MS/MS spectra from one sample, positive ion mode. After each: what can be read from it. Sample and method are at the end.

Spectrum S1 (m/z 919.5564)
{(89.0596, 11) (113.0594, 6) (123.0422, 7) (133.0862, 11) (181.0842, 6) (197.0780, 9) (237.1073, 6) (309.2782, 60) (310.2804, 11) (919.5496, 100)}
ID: Low-mass fragments fit 133.0862 C6H13O3+, 113.0594 C6H9O2+, 89.0596 C4H9O2+. RT = 8.0 min

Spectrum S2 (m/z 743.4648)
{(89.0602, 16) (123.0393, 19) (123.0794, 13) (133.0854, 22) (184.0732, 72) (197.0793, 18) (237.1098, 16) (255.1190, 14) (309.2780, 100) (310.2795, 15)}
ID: Low-mass fragments fit 133.0854 C6H13O3+, 89.0602 C4H9O2+. RT = 8.1 min

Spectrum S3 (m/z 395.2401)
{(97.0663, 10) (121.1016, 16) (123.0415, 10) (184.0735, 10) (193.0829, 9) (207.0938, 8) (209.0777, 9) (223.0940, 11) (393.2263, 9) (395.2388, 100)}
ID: Low-mass fragments fit 121.1016 C9H13+. RT = 8.2 min

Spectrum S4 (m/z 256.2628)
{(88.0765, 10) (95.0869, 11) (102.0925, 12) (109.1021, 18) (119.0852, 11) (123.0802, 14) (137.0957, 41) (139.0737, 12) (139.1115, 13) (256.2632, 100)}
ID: Best ion formula, uncertain: C16H34NO+. A better scan would help confirm this. RT = 8.3 min

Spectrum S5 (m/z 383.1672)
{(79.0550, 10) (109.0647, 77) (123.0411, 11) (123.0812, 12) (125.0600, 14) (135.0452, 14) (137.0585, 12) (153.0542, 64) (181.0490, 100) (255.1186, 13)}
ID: Low-mass fragments fit 153.0542 C8H9O3+, 125.0600 C7H9O2+, 109.0647 C7H9O+. RT = 8.4 min

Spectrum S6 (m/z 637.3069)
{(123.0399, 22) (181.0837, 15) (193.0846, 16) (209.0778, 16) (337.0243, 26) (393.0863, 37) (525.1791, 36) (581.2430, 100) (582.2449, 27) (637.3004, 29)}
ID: Losses from the precursor: C4H8 to 581.2430. RT = 8.7 min

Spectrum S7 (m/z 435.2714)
{(97.0646, 16)[C6H9O+] (99.0451, 9) (109.1013, 9)[C8H13+] (123.0811, 13) (181.0835, 10) (375.3184, 13) (433.2580, 8) (433.2930, 12) (433.3634, 15) (435.2722, 100)[C23H40NaO6+ precursor]}
ID: Best ion formula, uncertain: C23H40NaO6+. (p = 0.52). RT = 8.8 min.
Structure candidates for C23H40O6 [M+Na]+, most likely first: 0.15 CCCCCCC(O)CC=CCCCCCCC(C(=O)OC)=C(O)C(=O)OCC; 0.85 none of these

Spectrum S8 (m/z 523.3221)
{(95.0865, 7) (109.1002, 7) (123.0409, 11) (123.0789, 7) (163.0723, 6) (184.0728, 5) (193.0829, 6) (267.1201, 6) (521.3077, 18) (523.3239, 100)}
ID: Unknown. RT = 8.9 min

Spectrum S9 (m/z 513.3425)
{(161.0590, 63)[C10H9O2+] (163.0746, 69)[C10H11O2+] (179.0706, 39)[C10H11O3+] (181.0489, 100)[C9H9O4+] (181.0832, 34) (207.0652, 85)[C11H11O4+] (209.0794, 49) (225.0741, 32) (235.0602, 59)[C12H11O5+] (253.0698, 52)[C12H13O6+]}
ID: Likely formula C28H48O8 ([M+H]+, ion C28H49O8+). (p = 0.83). RT = 9.1 min

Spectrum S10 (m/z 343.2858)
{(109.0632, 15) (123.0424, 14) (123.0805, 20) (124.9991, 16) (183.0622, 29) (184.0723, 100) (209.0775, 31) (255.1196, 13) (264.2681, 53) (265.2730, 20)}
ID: Unknown. RT = 9.6 min

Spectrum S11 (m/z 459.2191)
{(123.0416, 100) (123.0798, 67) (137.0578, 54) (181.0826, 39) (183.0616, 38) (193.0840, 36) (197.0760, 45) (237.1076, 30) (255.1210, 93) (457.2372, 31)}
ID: Not annotated. RT = 10.1 min

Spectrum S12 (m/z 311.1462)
{(109.1007, 35)[C8H13+] (119.0855, 28)[C9H11+] (123.0429, 32) (123.0809, 61) (137.0969, 25)[C9H13O+] (181.0828, 100) (183.0625, 45)[C7H12NaO4+] (251.1255, 48)[C12H20NaO4+ (C2H4O2 lost)] (309.1310, 30) (309.1671, 36)}
ID: Best ion formula, uncertain: C14H24NaO6+. This spectrum alone may not be enough to confirm it. (p = 0.65). RT = 10.1 min

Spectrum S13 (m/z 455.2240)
{(121.0621, 36)[C6H10NaO+] (123.0412, 100) (123.0791, 45) (137.0568, 40) (137.0974, 35) (181.0850, 41) (209.0789, 80) (223.0939, 40)[C10H16NaO4+] (255.1196, 35) (325.1608, 34)[C15H26NaO6+]}
ID: Likely formula C21H36O9 ([M+Na]+, ion C21H36NaO9+). A better scan would help confirm this. (p = 0.82). RT = 10.2 min

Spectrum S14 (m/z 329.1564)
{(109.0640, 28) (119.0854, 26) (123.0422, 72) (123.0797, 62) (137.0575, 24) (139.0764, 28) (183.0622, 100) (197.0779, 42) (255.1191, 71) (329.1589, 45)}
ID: Low-mass fragments fit 119.0854 C9H11+. RT = 10.2 min

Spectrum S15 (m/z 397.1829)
{(95.0851, 33)[C7H11+] (109.1025, 41) (121.1012, 36)[C9H13+] (123.0408, 59) (123.0794, 54) (123.1155, 34) (179.1046, 38)[C9H16NaO2+] (207.0967, 37) (209.0782, 100) (267.1197, 56)}
ID: Best ion formula, uncertain: C18H30NaO8+. (p = 0.56). RT = 10.4 min

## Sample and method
Organism listed for the study: Homo sapiens
MS platform: maXis
Method: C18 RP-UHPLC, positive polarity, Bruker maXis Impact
Extract: ethanol
Dataset: CIAO C18-LC-MS/MS Positive Polarity
Keywords: fecal, plasma, food
MassIVE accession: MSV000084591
